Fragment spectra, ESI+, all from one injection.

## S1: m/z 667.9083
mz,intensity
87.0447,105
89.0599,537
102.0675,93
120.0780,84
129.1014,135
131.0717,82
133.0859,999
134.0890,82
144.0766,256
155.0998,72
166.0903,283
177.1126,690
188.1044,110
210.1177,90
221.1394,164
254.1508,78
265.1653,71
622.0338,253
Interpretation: Fragments with one fitting formula: 89.0599 C4H9O2+. RT = 251 s

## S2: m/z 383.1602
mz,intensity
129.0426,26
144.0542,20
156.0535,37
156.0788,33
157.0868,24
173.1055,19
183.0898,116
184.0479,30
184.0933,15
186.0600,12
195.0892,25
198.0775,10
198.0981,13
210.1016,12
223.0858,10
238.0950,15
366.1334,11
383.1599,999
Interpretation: [M+H]+ of C22H18N6O, probably Cc1cc(C=CC#N)cc(C)c1Nc1nc(Nc2ccc(C#N)cc2)ncc1O. RT = 262 s.
Structure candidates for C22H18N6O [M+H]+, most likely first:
  Cc1cc(C=CC#N)cc(C)c1Nc1nc(Nc2ccc(C#N)cc2)ncc1O, p=72%
  not listed, p=28%
Fragment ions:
  383.1599 precursor
  366.1334 C22H16N5O+
  238.0950 C14H12N3O+
  223.0858 C14H11N2O+
  195.0892 C13H11N2+
  184.0479 C10H6N3O+
  183.0898 C12H11N2+
  173.1055 C11H13N2+ from *Nc1c(C)cc(C=CC#N)cc1C
  156.0788 C11H10N+ from *c1c(C)cc(C=CC#N)cc1C
  156.0535 C9H6N3+
  144.0542 C8H6N3+
  129.0426 C8H5N2+

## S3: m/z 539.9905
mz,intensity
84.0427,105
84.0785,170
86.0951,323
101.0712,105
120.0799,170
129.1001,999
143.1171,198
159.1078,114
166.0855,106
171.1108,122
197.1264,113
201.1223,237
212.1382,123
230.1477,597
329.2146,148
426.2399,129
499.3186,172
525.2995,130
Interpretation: Fragments with one fitting formula: 143.1171 C7H15N2O+, 120.0799 C8H10N+, 101.0712 C4H9N2O+, 86.0951 C5H12N+. RT = 266 s

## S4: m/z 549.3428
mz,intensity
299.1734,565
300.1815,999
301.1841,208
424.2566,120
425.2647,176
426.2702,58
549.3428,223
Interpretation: Likely formula C32H44N4O4 ([M+H]+, ion C32H45N4O4+). Likely class: Tetrapyrroles and derivatives. This scan alone may not settle the call. RT = 272 s.
Fragment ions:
  549.3428 precursor
  425.2647 C27H37O4+
  299.1734 C18H23N2O2+

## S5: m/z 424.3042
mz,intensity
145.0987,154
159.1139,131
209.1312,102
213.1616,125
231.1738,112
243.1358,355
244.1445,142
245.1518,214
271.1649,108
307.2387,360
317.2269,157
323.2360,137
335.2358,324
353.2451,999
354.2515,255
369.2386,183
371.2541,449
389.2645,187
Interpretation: [M+NH4]+ of C24H38O5, probably 3-alpha-7-beta-12-keto, CC(CCC(=O)O)C1CCC2C3C(O)CC4CC(O)CCC4(C)C3CC(=O)C12C. RT = 290 s.
Structure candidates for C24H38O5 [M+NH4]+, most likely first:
  3-alpha-7-beta-12-keto, CC(CCC(=O)O)C1CCC2C3C(O)CC4CC(O)CCC4(C)C3CC(=O)C12C, p=77%
  not listed, p=23%
Fragment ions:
  389.2645 C24H37O4+
  371.2541 C24H35O3+
  353.2451 C24H33O2+
  335.2358 C24H31O+
  323.2360 C23H31O+
  317.2269 C17H33O5+
  307.2387 C23H31+
  213.1616 C16H21+
  209.1312 C16H17+
  159.1139 C12H15+
  145.0987 C11H13+

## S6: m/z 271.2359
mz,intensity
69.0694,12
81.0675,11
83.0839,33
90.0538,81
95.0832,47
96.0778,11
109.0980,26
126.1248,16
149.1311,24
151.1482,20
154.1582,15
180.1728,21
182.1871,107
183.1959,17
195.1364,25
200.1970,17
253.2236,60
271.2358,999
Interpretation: Tentative composition C15H31N2O2+. RT = 295 s.
Fragment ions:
  271.2358 precursor
  253.2236 C15H29N2O+
  182.1871 C12H24N+
  180.1728 C12H22N+
  154.1582 C10H20N+
  149.1311 C11H17+
  95.0832 C7H11+
  90.0538 C3H8NO2+
  83.0839 C6H11+
  69.0694 C5H9+

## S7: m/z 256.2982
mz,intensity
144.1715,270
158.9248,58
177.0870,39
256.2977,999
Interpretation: Composition C17H38N+; not identified further. This scan alone may not settle the call. RT = 331 s

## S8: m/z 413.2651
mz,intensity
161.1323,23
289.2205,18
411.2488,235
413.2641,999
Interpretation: Tentative composition C24H38NaO4+. RT = 337 s

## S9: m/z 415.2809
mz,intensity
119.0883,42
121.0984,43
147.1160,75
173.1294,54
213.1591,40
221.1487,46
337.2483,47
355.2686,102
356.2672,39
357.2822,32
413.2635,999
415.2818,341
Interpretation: Composition C24H40NaO4+; not identified further. RT = 356 s

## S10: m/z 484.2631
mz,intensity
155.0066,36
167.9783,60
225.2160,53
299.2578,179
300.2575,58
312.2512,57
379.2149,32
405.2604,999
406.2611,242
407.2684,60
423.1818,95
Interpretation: A weak lead: LPS 15:0, C21H42NO9P, [M+H]+. This scan alone may not settle the call. RT = 362 s.
Fragment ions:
  312.2512 C18H34NO3+

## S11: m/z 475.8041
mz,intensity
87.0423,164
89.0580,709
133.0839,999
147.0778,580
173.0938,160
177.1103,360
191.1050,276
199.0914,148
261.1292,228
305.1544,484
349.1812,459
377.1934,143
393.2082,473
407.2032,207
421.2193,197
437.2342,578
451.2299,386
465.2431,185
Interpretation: Fragments with one fitting formula: 89.0580 C4H9O2+, 87.0423 C4H7O2+. RT = 368 s

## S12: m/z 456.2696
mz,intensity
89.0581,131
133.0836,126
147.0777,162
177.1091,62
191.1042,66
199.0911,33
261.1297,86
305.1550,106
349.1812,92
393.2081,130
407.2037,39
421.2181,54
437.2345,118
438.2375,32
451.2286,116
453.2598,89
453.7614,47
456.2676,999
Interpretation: Fragments with one fitting formula: 89.0581 C4H9O2+. RT = 368 s

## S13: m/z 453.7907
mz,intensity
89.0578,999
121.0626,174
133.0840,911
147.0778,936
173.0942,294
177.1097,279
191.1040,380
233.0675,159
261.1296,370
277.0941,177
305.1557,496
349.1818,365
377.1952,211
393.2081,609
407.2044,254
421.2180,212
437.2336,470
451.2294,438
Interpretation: Fragments with one fitting formula: 89.0578 C4H9O2+. RT = 369 s

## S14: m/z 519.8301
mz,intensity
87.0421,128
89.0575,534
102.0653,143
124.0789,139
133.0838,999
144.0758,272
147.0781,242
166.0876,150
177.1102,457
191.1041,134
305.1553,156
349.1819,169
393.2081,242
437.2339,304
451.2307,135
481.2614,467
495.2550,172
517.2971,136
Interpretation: Fragments with one fitting formula: 89.0575 C4H9O2+, 87.0421 C4H7O2+. RT = 370 s

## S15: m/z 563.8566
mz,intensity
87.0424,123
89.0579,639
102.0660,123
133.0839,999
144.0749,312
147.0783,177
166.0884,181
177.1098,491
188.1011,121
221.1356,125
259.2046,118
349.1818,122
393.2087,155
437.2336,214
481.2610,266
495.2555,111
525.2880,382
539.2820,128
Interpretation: Fragments with one fitting formula: 89.0579 C4H9O2+, 87.0424 C4H7O2+. RT = 370 s

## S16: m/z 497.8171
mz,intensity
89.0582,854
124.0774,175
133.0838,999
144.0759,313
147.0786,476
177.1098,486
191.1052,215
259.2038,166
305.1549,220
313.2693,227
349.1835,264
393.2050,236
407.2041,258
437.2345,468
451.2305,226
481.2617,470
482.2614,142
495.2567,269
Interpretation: Fragments with one fitting formula: 89.0582 C4H9O2+. RT = 370 s

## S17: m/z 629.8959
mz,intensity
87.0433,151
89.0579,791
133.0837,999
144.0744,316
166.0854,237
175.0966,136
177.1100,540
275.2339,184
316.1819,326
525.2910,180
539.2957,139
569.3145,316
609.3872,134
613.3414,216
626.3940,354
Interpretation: Fragments with one fitting formula: 144.0744 C5H10N3O2+, 89.0579 C4H9O2+, 87.0433 C4H7O2+. RT = 372 s

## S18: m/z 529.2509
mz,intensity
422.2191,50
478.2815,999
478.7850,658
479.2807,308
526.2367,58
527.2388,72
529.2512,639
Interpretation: Tentative composition C24H43NaO9P+. Another ion of the same compound would help confirm this. Much of the strong signal is not assigned to this ion. RT = 380 s

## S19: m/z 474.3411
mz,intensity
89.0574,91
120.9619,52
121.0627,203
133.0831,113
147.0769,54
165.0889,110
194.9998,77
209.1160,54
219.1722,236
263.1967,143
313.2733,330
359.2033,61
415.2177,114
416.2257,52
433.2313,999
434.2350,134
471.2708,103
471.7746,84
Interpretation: Composition C25H48NO7+; not identified further. This scan alone may not settle the call. Much of the strong signal is not assigned to this ion. RT = 382 s

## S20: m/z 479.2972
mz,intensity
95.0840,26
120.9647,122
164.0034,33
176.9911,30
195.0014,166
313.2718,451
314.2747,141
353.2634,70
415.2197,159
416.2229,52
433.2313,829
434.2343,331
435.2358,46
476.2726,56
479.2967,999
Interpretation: Composition C25H44NaO7+; not identified further. Another ion of the same compound would help confirm this. Much of the strong signal is not assigned to this ion. RT = 383 s

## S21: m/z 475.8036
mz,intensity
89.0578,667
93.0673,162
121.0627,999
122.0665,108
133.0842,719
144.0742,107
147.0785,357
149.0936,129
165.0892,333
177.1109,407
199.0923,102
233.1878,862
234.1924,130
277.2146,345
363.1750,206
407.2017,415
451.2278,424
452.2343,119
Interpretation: Fragments with one fitting formula: 144.0742 C5H10N3O2+, 89.0578 C4H9O2+. RT = 392 s

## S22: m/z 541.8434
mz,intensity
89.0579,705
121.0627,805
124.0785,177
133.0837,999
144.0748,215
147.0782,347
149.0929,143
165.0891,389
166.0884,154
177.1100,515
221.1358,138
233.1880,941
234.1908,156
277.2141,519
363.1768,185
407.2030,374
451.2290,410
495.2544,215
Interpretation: Fragments with one fitting formula: 89.0579 C4H9O2+. RT = 392 s

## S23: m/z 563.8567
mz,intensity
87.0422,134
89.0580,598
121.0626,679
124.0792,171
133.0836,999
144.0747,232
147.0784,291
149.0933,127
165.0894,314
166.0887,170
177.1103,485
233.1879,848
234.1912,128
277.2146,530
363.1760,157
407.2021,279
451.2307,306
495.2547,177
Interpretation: Fragments with one fitting formula: 89.0580 C4H9O2+, 87.0422 C4H7O2+. RT = 393 s

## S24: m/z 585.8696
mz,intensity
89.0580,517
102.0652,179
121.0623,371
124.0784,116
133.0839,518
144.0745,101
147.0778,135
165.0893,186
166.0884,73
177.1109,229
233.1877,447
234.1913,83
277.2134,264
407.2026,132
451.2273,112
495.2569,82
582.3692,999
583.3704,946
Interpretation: Fragments with one fitting formula: 144.0745 C5H10N3O2+, 89.0580 C4H9O2+. RT = 393 s

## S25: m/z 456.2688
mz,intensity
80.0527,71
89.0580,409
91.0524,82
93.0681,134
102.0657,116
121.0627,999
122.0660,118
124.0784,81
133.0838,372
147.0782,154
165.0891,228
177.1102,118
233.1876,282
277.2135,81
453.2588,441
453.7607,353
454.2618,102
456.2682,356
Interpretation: Fragments with one fitting formula: 89.0580 C4H9O2+. RT = 393 s

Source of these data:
Species: Homo sapiens
Acquired on: maXis
Study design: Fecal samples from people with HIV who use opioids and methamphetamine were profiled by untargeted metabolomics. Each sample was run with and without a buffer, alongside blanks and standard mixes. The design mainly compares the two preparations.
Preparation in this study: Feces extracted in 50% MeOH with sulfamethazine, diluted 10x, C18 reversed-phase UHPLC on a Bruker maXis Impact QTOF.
Method: C18 RP-UHPLC, Bruker maXis Impact
Extract: 50% methanol
Material: feces
Clinical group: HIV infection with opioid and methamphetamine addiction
Treatment: no buffer
Data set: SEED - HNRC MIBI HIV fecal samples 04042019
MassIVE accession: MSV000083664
